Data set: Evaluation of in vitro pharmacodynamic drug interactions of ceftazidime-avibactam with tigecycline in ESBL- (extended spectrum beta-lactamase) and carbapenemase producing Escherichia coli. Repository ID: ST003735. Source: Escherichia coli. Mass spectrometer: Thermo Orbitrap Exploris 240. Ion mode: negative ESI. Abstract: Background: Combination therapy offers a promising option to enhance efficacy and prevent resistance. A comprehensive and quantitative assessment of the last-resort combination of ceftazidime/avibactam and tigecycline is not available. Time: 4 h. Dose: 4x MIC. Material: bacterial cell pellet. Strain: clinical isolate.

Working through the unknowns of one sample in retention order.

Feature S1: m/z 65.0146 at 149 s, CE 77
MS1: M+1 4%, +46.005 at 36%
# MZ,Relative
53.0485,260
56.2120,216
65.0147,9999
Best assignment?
The ion is C3HN2-. A better scan would help confirm this.

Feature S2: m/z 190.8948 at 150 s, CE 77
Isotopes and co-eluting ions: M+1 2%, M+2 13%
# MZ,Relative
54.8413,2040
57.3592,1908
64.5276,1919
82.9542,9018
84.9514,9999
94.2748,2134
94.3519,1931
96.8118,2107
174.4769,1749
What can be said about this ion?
Reads as inorganic or metal-containing ion.

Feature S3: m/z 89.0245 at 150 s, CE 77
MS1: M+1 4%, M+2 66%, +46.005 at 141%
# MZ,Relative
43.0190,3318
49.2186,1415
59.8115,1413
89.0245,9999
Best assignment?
Mass differences fit CH2O2 to 43.0190. The ion is C3H5O3-. A better scan would help confirm this.

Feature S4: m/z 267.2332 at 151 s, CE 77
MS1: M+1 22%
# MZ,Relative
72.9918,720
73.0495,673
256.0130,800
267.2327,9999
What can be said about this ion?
Tentative composition C17H31O2-.

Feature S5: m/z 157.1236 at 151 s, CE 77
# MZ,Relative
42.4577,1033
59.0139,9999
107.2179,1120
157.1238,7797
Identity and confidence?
Likely formula C9H18O2 ([M-H]-, ion C9H17O2-). A better scan would help confirm this. The spectrum may be mixed.
Structure candidates for C9H18O2 [M-H]-, most likely first: Heptyl acetate, CCCCCCCOC(C)=O: 0.26; not listed: 0.74

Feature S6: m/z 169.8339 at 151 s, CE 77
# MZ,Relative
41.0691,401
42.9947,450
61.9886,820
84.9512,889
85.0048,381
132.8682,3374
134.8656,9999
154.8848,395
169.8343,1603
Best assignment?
Reads as inorganic or metal-containing ion.

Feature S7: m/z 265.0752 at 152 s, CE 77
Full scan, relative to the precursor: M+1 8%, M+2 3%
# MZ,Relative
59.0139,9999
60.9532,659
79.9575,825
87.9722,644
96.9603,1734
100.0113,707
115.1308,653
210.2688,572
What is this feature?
Likely formula C10H18O6S ([M-H]-, ion C10H17O6S-). A better scan would help confirm this.

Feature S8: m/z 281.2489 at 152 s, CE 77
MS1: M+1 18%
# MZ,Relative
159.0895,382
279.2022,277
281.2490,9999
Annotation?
The ion is C18H33O2-. A better scan would help confirm this.

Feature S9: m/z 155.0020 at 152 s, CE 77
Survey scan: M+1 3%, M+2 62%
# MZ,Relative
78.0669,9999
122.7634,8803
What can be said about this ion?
Tentative composition C3H7O5S-. A better scan would help confirm this.

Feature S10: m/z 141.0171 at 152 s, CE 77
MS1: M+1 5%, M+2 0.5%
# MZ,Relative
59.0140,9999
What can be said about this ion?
Tentative composition C4H6NaO4-. This ion alone may not settle the call.

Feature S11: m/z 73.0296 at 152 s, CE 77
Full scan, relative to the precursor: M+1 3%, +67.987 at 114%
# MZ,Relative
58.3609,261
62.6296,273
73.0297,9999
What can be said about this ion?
The ion is C3H5O2-. A better scan would help confirm this.

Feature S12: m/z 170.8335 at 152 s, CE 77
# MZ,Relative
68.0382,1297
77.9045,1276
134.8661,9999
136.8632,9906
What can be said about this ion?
Reads as inorganic or metal-containing ion.

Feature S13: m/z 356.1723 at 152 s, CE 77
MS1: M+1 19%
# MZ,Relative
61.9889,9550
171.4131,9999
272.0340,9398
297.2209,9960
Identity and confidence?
Tentative composition C17H26NO7-. A better scan would help confirm this. Much of the strong signal is not assigned to this ion.

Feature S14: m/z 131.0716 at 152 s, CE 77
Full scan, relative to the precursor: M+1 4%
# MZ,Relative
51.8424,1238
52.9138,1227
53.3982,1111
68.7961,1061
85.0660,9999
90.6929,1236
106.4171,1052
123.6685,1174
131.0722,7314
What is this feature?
Mass differences fit CH2O2 to 85.0660. The ion is C6H11O3-. A better scan would help confirm this.

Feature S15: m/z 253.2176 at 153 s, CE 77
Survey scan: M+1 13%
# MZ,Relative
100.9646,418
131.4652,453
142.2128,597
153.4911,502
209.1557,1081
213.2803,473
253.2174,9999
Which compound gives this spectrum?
The ion is C16H29O2-. A better scan would help confirm this.

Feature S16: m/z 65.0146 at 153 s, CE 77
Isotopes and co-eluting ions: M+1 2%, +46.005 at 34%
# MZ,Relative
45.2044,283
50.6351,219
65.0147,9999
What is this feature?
The ion is C3HN2-. A better scan would help confirm this.

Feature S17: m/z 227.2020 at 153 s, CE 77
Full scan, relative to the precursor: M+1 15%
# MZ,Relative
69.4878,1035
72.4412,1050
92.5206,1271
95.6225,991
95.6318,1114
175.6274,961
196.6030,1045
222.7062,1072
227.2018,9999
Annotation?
The ion is C14H27O2-. A better scan would help confirm this.

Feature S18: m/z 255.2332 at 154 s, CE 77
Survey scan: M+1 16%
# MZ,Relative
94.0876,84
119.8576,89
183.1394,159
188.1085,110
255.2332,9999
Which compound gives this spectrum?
The ion is C16H31O2-.

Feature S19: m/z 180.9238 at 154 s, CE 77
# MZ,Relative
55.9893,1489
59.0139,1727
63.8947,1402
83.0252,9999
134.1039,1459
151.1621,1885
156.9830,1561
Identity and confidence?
No annotation.

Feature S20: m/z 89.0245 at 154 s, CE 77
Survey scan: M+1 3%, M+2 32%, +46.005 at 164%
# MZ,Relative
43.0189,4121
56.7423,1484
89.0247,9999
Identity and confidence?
Mass differences fit CH2O2 to 43.0189. The ion is C3H5O3-. A better scan would help confirm this.

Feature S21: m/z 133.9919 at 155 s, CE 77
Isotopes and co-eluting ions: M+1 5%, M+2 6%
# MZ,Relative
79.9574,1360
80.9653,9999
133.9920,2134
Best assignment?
Tentatively 2-cyanoethanesulfonic acid, N#CCCS(=O)(=O)O or a related isomer (C3H5NO3S, [M-H]-). Likely class: Organic sulfonic acids and derivatives.
Structure candidates for C3H5NO3S [M-H]-, most likely first: 2-cyanoethanesulfonic acid, N#CCCS(=O)(=O)O: 0.46; not listed: 0.54

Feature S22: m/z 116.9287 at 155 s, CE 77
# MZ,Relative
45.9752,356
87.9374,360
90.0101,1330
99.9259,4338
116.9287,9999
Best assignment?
Reads as inorganic or metal-containing ion.
